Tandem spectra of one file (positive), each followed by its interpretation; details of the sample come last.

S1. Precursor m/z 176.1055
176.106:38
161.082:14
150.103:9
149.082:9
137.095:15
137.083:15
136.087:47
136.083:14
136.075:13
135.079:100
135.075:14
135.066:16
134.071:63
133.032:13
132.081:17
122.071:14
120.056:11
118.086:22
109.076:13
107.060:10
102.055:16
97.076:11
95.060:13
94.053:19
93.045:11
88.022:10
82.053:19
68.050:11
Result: By mass alone: 161.082 C8H9N4+, 149.082 C7H9N4+, 137.083 C6H9N4+, 136.087 C7H10N3+, 134.071 C7H8N3+, 132.081 C9H10N+, 122.071 C6H8N3+, 120.056 C6H6N3+, 109.076 C6H9N2+, 107.060 C6H7N2+, 68.050 C4H6N+. RT = 496 s

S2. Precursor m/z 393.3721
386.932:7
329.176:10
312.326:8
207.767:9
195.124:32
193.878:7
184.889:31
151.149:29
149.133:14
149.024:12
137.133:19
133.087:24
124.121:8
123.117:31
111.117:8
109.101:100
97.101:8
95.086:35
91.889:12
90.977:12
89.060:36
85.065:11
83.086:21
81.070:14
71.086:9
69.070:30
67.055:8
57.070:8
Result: Ion formula probably C26H49O2+. Estimated probability 0.82. RT = 418 s.
Fragment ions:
m/z 57.070 C4H9+
m/z 67.055 C5H7+
m/z 69.070 C5H9+
m/z 71.086 C5H11+
m/z 81.070 C6H9+
m/z 83.086 C6H11+
m/z 85.065 C5H9O+
m/z 95.086 C7H11+
m/z 97.101 C7H13+
m/z 109.101 C8H13+
m/z 111.117 C8H15+
m/z 123.117 C9H15+
m/z 137.133 C10H17+
m/z 149.133 C11H17+
m/z 151.149 C11H19+

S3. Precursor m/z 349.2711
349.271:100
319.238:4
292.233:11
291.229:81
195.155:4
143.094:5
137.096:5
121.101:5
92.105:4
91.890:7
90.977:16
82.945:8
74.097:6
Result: By mass alone: 137.096 C9H13O+, 121.101 C9H13+, 74.097 C4H12N+. RT = 332 s

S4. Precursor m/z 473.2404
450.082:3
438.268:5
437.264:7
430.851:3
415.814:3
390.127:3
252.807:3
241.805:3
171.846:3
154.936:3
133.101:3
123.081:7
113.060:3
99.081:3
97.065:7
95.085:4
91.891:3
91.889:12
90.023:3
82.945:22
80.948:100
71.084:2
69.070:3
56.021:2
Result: By mass alone: 123.081 C8H11O+, 97.065 C6H9O+. RT = 298 s

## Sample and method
Organism or sample type: Bifidobacterium breve
MS platform: Q Exactive
Preparation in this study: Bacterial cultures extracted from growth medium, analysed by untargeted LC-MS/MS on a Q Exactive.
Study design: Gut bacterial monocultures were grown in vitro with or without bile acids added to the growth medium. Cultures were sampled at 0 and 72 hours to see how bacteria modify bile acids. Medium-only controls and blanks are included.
Sample metadata: time: 72 h; strain: G001025175 | Bifidobacterium breve EX336960VC19; treatment: bile acids added; material: bacterial culture
Title: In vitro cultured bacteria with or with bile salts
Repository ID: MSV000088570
